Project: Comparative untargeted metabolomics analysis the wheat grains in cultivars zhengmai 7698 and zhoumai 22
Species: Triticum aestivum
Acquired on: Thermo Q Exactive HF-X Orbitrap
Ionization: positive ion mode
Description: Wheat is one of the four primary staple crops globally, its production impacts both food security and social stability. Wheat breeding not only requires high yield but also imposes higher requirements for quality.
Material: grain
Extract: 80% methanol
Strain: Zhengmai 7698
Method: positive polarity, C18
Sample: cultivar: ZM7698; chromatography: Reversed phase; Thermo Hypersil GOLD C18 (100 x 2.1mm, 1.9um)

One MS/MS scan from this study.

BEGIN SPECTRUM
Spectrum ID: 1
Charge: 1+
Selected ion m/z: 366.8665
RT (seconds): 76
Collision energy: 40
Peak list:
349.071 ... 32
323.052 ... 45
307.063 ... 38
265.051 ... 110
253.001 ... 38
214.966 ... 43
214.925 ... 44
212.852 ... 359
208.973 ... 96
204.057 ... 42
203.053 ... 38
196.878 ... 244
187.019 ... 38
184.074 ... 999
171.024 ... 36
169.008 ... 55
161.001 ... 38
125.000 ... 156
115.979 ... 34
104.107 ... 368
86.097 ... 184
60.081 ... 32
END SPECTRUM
By mass alone: 104.107 C5H14NO+, 86.097 C5H12N+. Commonly read as 104.107 (choline), though other structures fit. No confident formula. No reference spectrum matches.
